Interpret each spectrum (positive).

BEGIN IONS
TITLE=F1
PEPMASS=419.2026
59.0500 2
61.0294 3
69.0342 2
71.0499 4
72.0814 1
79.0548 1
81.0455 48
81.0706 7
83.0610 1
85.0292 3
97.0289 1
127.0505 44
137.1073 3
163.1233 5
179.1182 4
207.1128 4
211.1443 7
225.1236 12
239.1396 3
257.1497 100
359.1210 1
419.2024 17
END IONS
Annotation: Likely formula C18H30N2O9 ([M+H]+, ion C18H31N2O9+). CE 27.5.
Fragment ions: 419.2024 C18H31N2O9+ precursor; 257.1497 C12H21N2O4+; 225.1236 C11H17N2O3+; 211.1443 C11H19N2O2+; 207.1128 C11H15N2O2+; 179.1182 C10H15N2O+; 163.1233 C10H15N2+; 127.0505 C5H7N2O2+; 81.0706 C6H9+; 81.0455 C4H5N2+

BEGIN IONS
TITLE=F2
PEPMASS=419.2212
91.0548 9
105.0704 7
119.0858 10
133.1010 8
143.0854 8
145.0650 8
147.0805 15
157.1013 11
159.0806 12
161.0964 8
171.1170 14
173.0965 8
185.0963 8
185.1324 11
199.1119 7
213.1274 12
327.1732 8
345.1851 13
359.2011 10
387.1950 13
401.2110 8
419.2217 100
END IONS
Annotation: Ion formula probably C27H31O4+. CE 27.5.
Fragment ions: 419.2217 C27H31O4+ precursor; 401.2110 C27H29O3+; 359.2011 C25H27O2+; 345.1851 C24H25O2+; 213.1274 C15H17O+; 199.1119 C14H15O+; 185.1324 C14H17+; 185.0963 C13H13O+; 173.0965 C12H13O+; 171.1170 C13H15+; 161.0964 C11H13O+; 159.0806 C11H11O+; 157.1013 C12H13+; 147.0805 C10H11O+; 145.0650 C10H9O+; 143.0854 C11H11+; 133.1010 C10H13+; 119.0858 C9H11+; 105.0704 C8H9+; 91.0548 C7H7+

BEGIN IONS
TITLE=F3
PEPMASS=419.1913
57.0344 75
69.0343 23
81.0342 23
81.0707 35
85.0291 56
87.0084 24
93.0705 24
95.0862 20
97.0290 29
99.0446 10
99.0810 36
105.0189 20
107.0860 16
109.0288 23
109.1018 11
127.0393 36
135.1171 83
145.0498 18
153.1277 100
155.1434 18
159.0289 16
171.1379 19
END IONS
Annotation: Likely formula C19H30O10 ([M+H]+, ion C19H31O10+). CE 27.5.
Fragment ions: 171.1379 C10H19O2+; 159.0289 C6H7O5+; 155.1434 C10H19O+; 153.1277 C10H17O+; 145.0498 C6H9O4+; 135.1171 C10H15+; 127.0393 C6H7O3+; 109.1018 C8H13+; 109.0288 C6H5O2+; 107.0860 C8H11+; 105.0189 C3H5O4+; 99.0810 C6H11O+; 99.0446 C5H7O2+; 97.0290 C5H5O2+; 95.0862 C7H11+; 93.0705 C7H9+; 87.0084 C3H3O3+; 85.0291 C4H5O2+; 81.0707 C6H9+; 81.0342 C5H5O+; 69.0343 C4H5O+; 57.0344 C3H5O+

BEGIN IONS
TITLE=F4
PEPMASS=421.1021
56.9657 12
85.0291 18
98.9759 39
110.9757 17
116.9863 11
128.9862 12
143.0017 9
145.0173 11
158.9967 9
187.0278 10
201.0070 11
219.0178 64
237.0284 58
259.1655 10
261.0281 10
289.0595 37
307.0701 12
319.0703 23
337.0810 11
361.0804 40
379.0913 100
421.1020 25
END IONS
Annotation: Losses from the precursor: C5H8O4 to 289.0595. Fragments with one fitting formula: 85.0291 C4H5O2+. Formula: undetermined. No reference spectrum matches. CE 27.5.

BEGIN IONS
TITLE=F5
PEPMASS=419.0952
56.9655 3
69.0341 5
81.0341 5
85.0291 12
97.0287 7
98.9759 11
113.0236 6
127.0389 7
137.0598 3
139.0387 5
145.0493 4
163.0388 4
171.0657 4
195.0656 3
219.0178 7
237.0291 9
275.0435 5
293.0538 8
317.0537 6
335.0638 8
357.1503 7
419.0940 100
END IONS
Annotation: Fragments with one fitting formula: 171.0657 C8H11O4+, 127.0389 C6H7O3+, 113.0236 C5H5O3+, 97.0287 C5H5O2+, 85.0291 C4H5O2+, 81.0341 C5H5O+, 69.0341 C4H5O+. Formula: undetermined. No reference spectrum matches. CE 27.5.

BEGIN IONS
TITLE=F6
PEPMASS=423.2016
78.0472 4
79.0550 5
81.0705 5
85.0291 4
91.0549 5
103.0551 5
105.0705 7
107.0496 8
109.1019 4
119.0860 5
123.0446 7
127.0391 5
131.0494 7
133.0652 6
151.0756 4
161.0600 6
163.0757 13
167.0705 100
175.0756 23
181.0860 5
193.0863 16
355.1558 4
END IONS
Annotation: [M+H]+ of C22H30O8; best candidate, uncertain: 5,5'-Dimethoxysecoisolariciresinol, COc1cc(CC(CO)C(CO)Cc2cc(OC)c(O)c(OC)c2)cc(OC)c1O. CE 27.5.
Fragment ions: 355.1558 C21H23O5+; 193.0863 C11H13O3+; 181.0860 C10H13O3+; 175.0756 C11H11O2+; 167.0705 C9H11O3+; 163.0757 C10H11O2+; 161.0600 C10H9O2+; 133.0652 C9H9O+; 131.0494 C9H7O+; 127.0391 C6H7O3+; 123.0446 C7H7O2+; 119.0860 C9H11+; 107.0496 C7H7O+; 105.0705 C8H9+; 103.0551 C8H7+; 91.0549 C7H7+; 81.0705 C6H9+; 79.0550 C6H7+
Structure candidates for C22H30O8 [M+H]+, most likely first: 5,5'-Dimethoxysecoisolariciresinol, COc1cc(CC(CO)C(CO)Cc2cc(OC)c(O)c(OC)c2)cc(OC)c1O, p=0.52; COc1cc(CC(O)C(O)CC(O)CCc2cc(OC)c(O)c(OC)c2)ccc1O, p=0.04; other, p=0.44

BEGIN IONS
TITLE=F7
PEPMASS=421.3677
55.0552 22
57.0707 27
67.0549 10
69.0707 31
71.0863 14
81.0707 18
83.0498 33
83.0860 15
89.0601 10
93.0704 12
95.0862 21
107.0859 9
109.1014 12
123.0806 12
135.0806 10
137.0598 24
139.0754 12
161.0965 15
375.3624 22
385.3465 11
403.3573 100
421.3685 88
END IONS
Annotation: Likely formula C27H48O3 ([M+H]+, ion C27H49O3+). CE 27.5.
Fragment ions: 421.3685 C27H49O3+ precursor; 403.3573 C27H47O2+; 385.3465 C27H45O+; 375.3624 C26H47O+; 161.0965 C11H13O+; 139.0754 C8H11O2+; 137.0598 C8H9O2+; 135.0806 C9H11O+; 123.0806 C8H11O+; 109.1014 C8H13+; 107.0859 C8H11+; 95.0862 C7H11+; 93.0704 C7H9+; 83.0860 C6H11+; 83.0498 C5H7O+; 81.0707 C6H9+; 71.0863 C5H11+; 69.0707 C5H9+; 67.0549 C5H7+; 57.0707 C4H9+; 55.0552 C4H7+

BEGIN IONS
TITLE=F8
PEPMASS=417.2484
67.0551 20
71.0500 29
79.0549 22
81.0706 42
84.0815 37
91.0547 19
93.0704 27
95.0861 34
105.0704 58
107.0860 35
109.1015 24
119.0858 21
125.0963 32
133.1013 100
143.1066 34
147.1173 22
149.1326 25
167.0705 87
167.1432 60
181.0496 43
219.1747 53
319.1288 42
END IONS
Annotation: Fragments with one fitting formula: 167.1432 C11H19O+, 149.1326 C11H17+, 147.1173 C11H15+, 143.1066 C8H15O2+, 133.1013 C10H13+, 125.0963 C8H13O+, 119.0858 C9H11+, 109.1015 C8H13+, 107.0860 C8H11+, 105.0704 C8H9+, 95.0861 C7H11+, 93.0704 C7H9+, 91.0547 C7H7+, 84.0815 C5H10N+, 81.0706 C6H9+, 79.0549 C6H7+. Often a marker: 91.0547 (benzyl or tropylium), 84.0815 (lysine or pipecolate immonium); isomers are possible. Formula: undetermined. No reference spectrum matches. CE 27.5.

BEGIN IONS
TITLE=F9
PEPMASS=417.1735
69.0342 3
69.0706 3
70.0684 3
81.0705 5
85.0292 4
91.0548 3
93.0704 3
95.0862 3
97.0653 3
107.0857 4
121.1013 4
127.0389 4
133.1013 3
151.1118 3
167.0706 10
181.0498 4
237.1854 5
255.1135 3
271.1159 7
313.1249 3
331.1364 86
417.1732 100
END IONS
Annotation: Ranked ion formulas (unconfirmed): C17H30NaO10+ 0.57; C23H29O5S+ 0.28. The first would be C17H30O10 as [M+Na]+. Under C17H30NaO10+: main product ions: 331.1364 C13H24NaO8+, 271.1159 C11H20NaO6+, 237.1854 C15H25O2+, 181.0498 C9H9O4+, 167.0706 C9H11O3+, 127.0389 C6H7O3+, 121.1013 C9H13+, 107.0857 C8H11+, 85.0292 C4H5O2+, 81.0705 C6H9+. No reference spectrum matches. CE 27.5.

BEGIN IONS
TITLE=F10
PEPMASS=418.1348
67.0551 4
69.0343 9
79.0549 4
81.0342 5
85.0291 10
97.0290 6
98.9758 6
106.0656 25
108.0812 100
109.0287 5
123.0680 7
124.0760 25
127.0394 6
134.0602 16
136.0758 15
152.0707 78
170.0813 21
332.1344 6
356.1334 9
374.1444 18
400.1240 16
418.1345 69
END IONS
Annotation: Likely Cc1ncc(COC2OC(COC(=O)CC(=O)O)C(O)C(O)C2O)c(CO)c1O or a close isomer (C17H23NO11, [M+H]+). CE 27.5.
Fragment ions: 418.1345 C17H24NO11+ precursor; 400.1240 C17H22NO10+; 374.1444 C16H24NO9+; 332.1344 C14H22NO8+; 170.0813 C8H12NO3+; 152.0707 C8H10NO2+; 136.0758 C8H10NO+; 134.0602 C8H8NO+; 127.0394 C6H7O3+; 124.0760 C7H10NO+; 109.0287 C6H5O2+; 108.0812 C7H10N+; 106.0656 C7H8N+; 97.0290 C5H5O2+; 85.0291 C4H5O2+; 81.0342 C5H5O+; 69.0343 C4H5O+
Structure candidates for C17H23NO11 [M+H]+, most likely first: Cc1ncc(COC2OC(COC(=O)CC(=O)O)C(O)C(O)C2O)c(CO)c1O, p=0.73; other, p=0.27

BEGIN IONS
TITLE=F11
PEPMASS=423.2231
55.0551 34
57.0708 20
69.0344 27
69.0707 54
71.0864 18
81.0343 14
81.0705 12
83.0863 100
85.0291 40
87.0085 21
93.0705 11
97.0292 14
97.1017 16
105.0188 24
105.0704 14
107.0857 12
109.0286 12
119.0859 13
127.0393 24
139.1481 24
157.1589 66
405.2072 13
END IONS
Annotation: Fragments with one fitting formula: 157.1589 C10H21O+, 139.1481 C10H19+, 127.0393 C6H7O3+, 119.0859 C9H11+, 109.0286 C6H5O2+, 107.0857 C8H11+, 105.0704 C8H9+, 105.0188 C3H5O4+, 97.1017 C7H13+, 97.0292 C5H5O2+, 93.0705 C7H9+, 85.0291 C4H5O2+, 83.0863 C6H11+, 81.0705 C6H9+. Formula: undetermined. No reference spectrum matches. CE 27.5.

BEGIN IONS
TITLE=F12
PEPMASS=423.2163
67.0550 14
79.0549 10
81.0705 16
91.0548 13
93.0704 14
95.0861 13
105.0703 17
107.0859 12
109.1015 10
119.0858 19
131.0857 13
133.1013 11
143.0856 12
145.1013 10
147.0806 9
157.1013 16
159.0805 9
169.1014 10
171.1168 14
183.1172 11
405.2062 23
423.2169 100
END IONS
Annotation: Ion formula probably C26H31O5+. CE 27.5.
Fragment ions: 423.2169 C26H31O5+ precursor; 405.2062 C26H29O4+; 183.1172 C14H15+; 171.1168 C13H15+; 169.1014 C13H13+; 159.0805 C11H11O+; 157.1013 C12H13+; 147.0806 C10H11O+; 145.1013 C11H13+; 143.0856 C11H11+; 133.1013 C10H13+; 131.0857 C10H11+; 119.0858 C9H11+; 109.1015 C8H13+; 107.0859 C8H11+; 105.0703 C8H9+; 95.0861 C7H11+; 93.0704 C7H9+; 91.0548 C7H7+; 81.0705 C6H9+; 79.0549 C6H7+; 67.0550 C5H7+

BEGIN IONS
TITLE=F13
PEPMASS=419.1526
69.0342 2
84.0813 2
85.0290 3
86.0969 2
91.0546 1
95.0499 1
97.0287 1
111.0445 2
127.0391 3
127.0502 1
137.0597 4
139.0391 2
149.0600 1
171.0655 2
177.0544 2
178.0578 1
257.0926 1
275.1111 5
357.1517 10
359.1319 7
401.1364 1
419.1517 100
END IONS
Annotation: Losses from the precursor: C2H4O2 to 359.1319. Fragments with one fitting formula: 139.0391 C7H7O3+, 127.0502 C5H7N2O2+, 127.0391 C6H7O3+, 111.0445 C6H7O2+, 97.0287 C5H5O2+, 95.0499 C6H7O+, 91.0546 C7H7+, 86.0969 C5H12N+, 85.0290 C4H5O2+, 84.0813 C5H10N+. Often a marker: 86.0969 (leucine or isoleucine immonium), 84.0813 (lysine or pipecolate immonium); isomers are possible. Ranked ion formulas (unconfirmed): C14H23N6O9+ 0.19. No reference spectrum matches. CE 27.5.

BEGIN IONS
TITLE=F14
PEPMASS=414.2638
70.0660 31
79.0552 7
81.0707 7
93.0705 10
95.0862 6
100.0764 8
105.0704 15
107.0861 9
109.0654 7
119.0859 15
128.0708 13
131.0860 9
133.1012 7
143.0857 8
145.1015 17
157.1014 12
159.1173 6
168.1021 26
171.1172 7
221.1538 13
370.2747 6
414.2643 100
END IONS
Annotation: Likely formula C25H35NO4 ([M+H]+, ion C25H36NO4+). CE 27.5.
Fragment ions: 414.2643 C25H36NO4+ precursor; 370.2747 C24H36NO2+; 221.1538 C14H21O2+; 171.1172 C13H15+; 168.1021 C9H14NO2+; 159.1173 C12H15+; 157.1014 C12H13+; 145.1015 C11H13+; 143.0857 C11H11+; 133.1012 C10H13+; 131.0860 C10H11+; 128.0708 C6H10NO2+; 119.0859 C9H11+; 109.0654 C7H9O+; 107.0861 C8H11+; 105.0704 C8H9+; 100.0764 C5H10NO+; 95.0862 C7H11+; 93.0705 C7H9+; 81.0707 C6H9+; 79.0552 C6H7+; 70.0660 C4H8N+

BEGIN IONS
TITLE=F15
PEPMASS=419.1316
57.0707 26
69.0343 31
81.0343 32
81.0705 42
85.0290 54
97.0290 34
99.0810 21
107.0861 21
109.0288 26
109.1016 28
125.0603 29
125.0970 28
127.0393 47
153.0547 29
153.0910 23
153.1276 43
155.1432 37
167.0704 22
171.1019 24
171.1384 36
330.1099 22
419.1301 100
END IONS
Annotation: Fragments with one fitting formula: 171.1384 C10H19O2+, 171.1019 C9H15O3+, 155.1432 C10H19O+, 153.1276 C10H17O+, 153.0547 C8H9O3+, 127.0393 C6H7O3+, 125.0970 C8H13O+, 125.0603 C7H9O2+, 109.1016 C8H13+, 109.0288 C6H5O2+, 107.0861 C8H11+, 99.0810 C6H11O+, 97.0290 C5H5O2+, 85.0290 C4H5O2+, 81.0705 C6H9+. Ranked ion formulas (unconfirmed): C19H24NaO9+ 0.26. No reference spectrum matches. CE 27.5.

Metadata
Organism listed for the study: Melia azedarach
Acquired on: Q Exactive
Data set: Reference metabolome of Melia azedarach, several tissues, redundant spectra removed
